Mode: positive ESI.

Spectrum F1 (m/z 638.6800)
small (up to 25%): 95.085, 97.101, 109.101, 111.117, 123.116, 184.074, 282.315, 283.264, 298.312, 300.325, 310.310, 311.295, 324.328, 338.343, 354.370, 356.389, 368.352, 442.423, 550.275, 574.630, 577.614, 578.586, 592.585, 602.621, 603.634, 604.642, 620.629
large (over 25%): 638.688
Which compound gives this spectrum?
Low-mass fragments fit 123.116 C9H15+, 111.117 C8H15+, 109.101 C8H13+, 97.101 C7H13+, 95.085 C7H11+. It comes off at 67.1 min.

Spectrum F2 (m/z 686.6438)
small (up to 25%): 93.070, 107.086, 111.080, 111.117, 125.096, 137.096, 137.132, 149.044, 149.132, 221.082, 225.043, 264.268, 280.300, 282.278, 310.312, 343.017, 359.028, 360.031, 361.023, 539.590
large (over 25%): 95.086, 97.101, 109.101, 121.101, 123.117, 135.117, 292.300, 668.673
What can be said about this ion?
Tentative formulas, best first: C45H84NO3+ 0.59. Top candidate: [M+NH4]+ of C45H80O3. Under C45H84NO3+: fragment formulas: 292.300 C20H38N+, 282.278 C18H36NO+, 280.300 C19H38N+, 264.268 C18H34N+, 149.132 C11H17+, 137.132 C10H17+, 137.096 C9H13O+, 135.117 C10H15+, 125.096 C8H13O+, 123.117 C9H15+, 121.101 C9H13+, 111.117 C8H15+, 111.080 C7H11O+, 109.101 C8H13+, 107.086 C8H11+, 97.101 C7H13+, 95.086 C7H11+, 93.070 C7H9+. It comes off at 67.1 min.

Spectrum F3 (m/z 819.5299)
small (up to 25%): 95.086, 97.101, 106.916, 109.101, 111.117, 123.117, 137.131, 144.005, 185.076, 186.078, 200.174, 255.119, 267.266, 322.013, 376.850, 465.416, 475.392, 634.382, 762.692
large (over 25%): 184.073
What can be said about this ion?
Low-mass fragments fit 123.117 C9H15+, 111.117 C8H15+, 109.101 C8H13+, 97.101 C7H13+, 95.086 C7H11+. It comes off at 67.1 min.

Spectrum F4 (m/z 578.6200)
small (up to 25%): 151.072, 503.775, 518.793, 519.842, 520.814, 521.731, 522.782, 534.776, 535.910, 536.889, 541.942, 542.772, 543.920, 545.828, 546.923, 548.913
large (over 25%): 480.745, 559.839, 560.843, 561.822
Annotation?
Likely inorganic or metal-containing ion. Confidence 0.65. It comes off at 67.2 min.

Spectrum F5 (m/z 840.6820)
small (up to 25%): 95.085 [C7H11+], 97.101 [C7H13+], 109.101 [C8H13+], 111.117, 135.116, 207.998, 292.300 [C20H38N+], 377.379 [C26H49O+], 390.276 [C20H41NO4P+], 423.385, 449.396
large (over 25%): 184.073 [C5H15NO4P+], 451.414 [C29H55O3+]
Identity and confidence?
Tentatively the lipid PE O-44:3 (C49H94NO7P, [M+H]+). Confidence 0.56. It comes off at 67.2 min.

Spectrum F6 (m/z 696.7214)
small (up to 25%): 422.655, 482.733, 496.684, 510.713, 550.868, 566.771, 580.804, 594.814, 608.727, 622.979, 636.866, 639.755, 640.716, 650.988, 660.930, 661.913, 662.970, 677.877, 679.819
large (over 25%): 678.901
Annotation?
Likely inorganic or metal-containing ion. Confidence 0.65. It comes off at 67.3 min.

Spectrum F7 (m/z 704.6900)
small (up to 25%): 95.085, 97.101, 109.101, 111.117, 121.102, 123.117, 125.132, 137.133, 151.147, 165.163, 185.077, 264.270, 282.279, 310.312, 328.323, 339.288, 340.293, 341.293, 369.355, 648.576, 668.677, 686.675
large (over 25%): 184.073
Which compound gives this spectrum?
Low-mass fragments fit 123.117 C9H15+, 111.117 C8H15+, 109.101 C8H13+, 97.101 C7H13+, 95.085 C7H11+. It comes off at 67.3 min.

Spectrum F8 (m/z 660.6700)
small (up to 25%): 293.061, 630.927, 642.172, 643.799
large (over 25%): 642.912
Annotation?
Likely inorganic or metal-containing ion. Confidence 0.65. It comes off at 67.3 min.

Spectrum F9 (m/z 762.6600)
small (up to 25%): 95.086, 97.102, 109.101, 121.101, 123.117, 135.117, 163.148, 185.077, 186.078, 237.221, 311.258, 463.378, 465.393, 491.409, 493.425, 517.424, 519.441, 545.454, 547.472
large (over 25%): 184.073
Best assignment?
Low-mass fragments fit 121.101 C9H13+, 109.101 C8H13+, 95.086 C7H11+. It comes off at 67.3 min.

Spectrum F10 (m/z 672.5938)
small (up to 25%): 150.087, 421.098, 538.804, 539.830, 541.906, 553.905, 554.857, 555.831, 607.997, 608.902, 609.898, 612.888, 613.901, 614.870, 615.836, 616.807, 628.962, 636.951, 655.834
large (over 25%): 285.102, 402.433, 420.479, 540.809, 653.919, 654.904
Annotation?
Likely inorganic or metal-containing ion. Confidence 0.65. It comes off at 67.4 min.

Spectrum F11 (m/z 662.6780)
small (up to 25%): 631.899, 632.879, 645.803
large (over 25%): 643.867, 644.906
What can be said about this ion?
Likely inorganic or metal-containing ion. Confidence 0.65. It comes off at 67.4 min.

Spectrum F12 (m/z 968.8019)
small (up to 25%): 93.070 [C7H9+], 97.065 [C6H9O+], 97.101 [C7H13+], 107.086 [C8H11+], 109.101 [C8H13+], 111.117 [C8H15+], 123.117 [C9H15+], 135.117 [C10H15+], 149.133 [C11H17+], 163.148, 210.053 [C6H13NO5P+], 219.211, 247.242 [C18H31+], 261.258 [C19H33+], 265.253 [C18H33O+], 339.290 [C21H39O3+], 376.262, 408.288, 474.299, 532.546, 561.525 [C37H69O3+], 630.523 [C36H73NO5P+]
large (over 25%): 95.086 [C7H11+], 121.101 [C9H13+], 154.026 [C3H9NO4P+], 184.073 [C5H15NO4P+], 279.268 [C19H35O+], 310.311 [C20H40NO+]
Which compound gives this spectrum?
C57H111NO8P+; most likely C57H110NO8P as [M+H]+. No structure assigned. Confidence 0.76. It comes off at 67.5 min.
Chance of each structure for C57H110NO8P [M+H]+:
- CCCCCCCCC=CCCCCCCCC(=O)OC(COC=CCCCCCCCCCCCCCC)COP(=O)(O)OCCNC(=O)CCCCCCCCCCCCCCCCC 10%
- not listed 90%

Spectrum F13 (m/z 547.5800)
small (up to 25%): 93.070 [C7H9+], 96.081, 99.080 [C6H11O+], 107.086 [C8H11+], 113.096 [C7H13O+], 125.133 [C9H17+], 127.112 [C8H15O+], 135.117 [C10H15+], 149.133 [C11H17+], 163.149, 165.164 [C12H21+], 169.159 [C11H21O+], 179.179 [C13H23+], 193.194 [C14H25+], 219.210 [C16H27+], 237.221 [C16H29O+], 295.298 [C20H39O+], 307.320, 309.317, 323.333 [C22H43O+]
large (over 25%): 95.086 [C7H11+], 97.101 [C7H13+], 109.101 [C8H13+], 111.117 [C8H15+], 121.101 [C9H13+], 123.117 [C9H15+], 151.148 [C11H19+], 306.315
Identity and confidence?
Tentative composition C38H75O+. Confidence 0.62. It comes off at 67.5 min.

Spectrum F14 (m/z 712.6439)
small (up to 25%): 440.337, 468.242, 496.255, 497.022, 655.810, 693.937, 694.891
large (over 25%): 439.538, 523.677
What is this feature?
The ion is C43H86NO6+. This scan alone may not settle the call. Some main peaks are unassigned, so the spectrum may be mixed. It comes off at 67.7 min.

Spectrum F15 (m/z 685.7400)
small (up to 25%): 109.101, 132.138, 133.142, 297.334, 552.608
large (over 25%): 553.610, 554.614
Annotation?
Likely inorganic or metal-containing ion. This scan alone may not settle the call. Confidence 0.78. It comes off at 67.7 min.

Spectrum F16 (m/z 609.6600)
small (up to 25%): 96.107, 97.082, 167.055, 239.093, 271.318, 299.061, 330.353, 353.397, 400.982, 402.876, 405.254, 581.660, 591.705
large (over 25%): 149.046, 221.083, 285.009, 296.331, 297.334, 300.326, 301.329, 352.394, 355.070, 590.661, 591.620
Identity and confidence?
Likely inorganic or metal-containing ion. This scan alone may not settle the call. Confidence 0.78. It comes off at 67.8 min.

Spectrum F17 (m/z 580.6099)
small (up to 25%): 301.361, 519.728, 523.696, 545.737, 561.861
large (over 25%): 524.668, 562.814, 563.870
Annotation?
Likely inorganic or metal-containing ion. Confidence 0.65. It comes off at 67.8 min.

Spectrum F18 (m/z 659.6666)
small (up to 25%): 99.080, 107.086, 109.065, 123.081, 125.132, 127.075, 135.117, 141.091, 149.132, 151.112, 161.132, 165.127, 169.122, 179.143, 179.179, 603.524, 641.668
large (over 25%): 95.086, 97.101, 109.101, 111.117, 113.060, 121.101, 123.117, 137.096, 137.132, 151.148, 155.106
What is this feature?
Tentative formulas, best first: C45H87O2+ 0.65. Under C45H87O2+: fragment formulas: 179.179 C13H23+, 179.143 C12H19O+, 169.122 C10H17O2+, 165.127 C11H17O+, 161.132 C12H17+, 155.106 C9H15O2+, 151.148 C11H19+, 151.112 C10H15O+, 149.132 C11H17+, 141.091 C8H13O2+, 137.132 C10H17+, 137.096 C9H13O+, 135.117 C10H15+, 127.075 C7H11O2+, 125.132 C9H17+, 123.117 C9H15+, 123.081 C8H11O+, 121.101 C9H13+, 113.060 C6H9O2+, 111.117 C8H15+, 109.101 C8H13+, 109.065 C7H9O+, 107.086 C8H11+, 99.080 C6H11O+, 97.101 C7H13+, 95.086 C7H11+. It comes off at 67.9 min.

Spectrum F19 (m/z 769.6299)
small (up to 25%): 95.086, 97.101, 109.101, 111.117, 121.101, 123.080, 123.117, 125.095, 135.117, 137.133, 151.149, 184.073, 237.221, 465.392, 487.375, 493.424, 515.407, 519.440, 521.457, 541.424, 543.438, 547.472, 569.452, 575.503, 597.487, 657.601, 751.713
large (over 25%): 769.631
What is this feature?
Low-mass fragments fit 151.149 C11H19+, 137.133 C10H17+, 135.117 C10H15+, 123.117 C9H15+, 121.101 C9H13+, 111.117 C8H15+, 109.101 C8H13+, 97.101 C7H13+, 95.086 C7H11+. It comes off at 67.9 min.

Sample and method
Sample origin: Homo sapiens
MS platform: LTQ Orbitrap Velos
Preparation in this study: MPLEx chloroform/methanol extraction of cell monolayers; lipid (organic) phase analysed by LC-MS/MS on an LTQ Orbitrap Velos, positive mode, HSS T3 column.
Time: 24 h
Method: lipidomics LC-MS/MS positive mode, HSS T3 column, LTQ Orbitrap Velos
Treatment: icMERS-CoV infection
Material: primary human airway epithelial cells
Dataset: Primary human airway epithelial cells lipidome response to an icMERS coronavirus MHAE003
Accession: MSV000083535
